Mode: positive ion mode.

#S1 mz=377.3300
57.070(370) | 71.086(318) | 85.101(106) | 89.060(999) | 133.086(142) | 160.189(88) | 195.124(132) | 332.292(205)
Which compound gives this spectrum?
Unknown. Retention 644 s.

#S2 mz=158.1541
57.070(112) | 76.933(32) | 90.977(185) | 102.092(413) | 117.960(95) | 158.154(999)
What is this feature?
Ion C9H20NO+, likely [M+H]+ of C9H19NO; structure open. This scan alone may not settle the call. Estimated probability 0.74. Retention 617 s.
Peaks:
57.070 = C4H9+
102.092 = C5H12NO+ (loss of C4H8)
158.154 = C9H20NO+ precursor

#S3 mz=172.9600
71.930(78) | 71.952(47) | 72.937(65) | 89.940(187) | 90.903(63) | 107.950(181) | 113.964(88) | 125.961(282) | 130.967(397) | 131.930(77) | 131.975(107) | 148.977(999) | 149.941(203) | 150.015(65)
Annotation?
Likely inorganic or metal-containing ion. Estimated probability 0.80. Retention 954 s.

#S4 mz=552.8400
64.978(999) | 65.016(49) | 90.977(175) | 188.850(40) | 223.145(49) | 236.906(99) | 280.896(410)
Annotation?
Likely inorganic or metal-containing ion. Estimated probability 0.80. Retention 356 s.

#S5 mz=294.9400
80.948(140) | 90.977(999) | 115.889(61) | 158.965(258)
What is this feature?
Likely inorganic or metal-containing ion. Estimated probability 0.80. Retention 610 s.

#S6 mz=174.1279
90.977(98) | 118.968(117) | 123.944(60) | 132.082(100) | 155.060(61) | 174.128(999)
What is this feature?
Ion C12H16N+, likely [M+H]+ of C12H15N; structure open. Retention 223 s.

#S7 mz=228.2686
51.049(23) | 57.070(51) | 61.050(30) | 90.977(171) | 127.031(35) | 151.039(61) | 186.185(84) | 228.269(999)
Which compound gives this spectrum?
Ion formula probably C15H34N+. Retention 148 s.

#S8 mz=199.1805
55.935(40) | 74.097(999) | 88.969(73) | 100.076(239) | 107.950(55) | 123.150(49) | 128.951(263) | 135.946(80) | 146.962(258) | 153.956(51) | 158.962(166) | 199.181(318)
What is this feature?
Ion formula probably C11H23N2O+. The call may need more than this one scan. Estimated probability 0.84. Retention 960 s.
Chance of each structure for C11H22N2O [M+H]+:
3-cyclohexyl-1,1-diethylurea, CCN(CC)C(=O)NC1CCCCC1 (0.13)
none of these (0.87)
Peaks:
74.097 = C4H12N+
100.076 = C5H10NO+ (loss of C6H13N)
199.181 = C11H23N2O+ precursor

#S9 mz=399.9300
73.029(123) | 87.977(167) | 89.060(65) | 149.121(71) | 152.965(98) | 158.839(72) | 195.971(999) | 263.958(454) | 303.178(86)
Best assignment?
Likely inorganic or metal-containing ion. Estimated probability 0.80. Retention 300 s.

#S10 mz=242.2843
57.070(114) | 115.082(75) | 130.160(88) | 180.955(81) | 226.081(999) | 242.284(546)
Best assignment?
Ion formula C16H36N+; adduct and structure open. Much of the strong signal is not assigned to this ion. Retention 142 s.

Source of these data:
MS platform: Q Exactive
Run type: blank
Dataset: ONR Primary - Rat - fecal
Keywords: ONR, Stool, metabolomics, sleep, GNPS
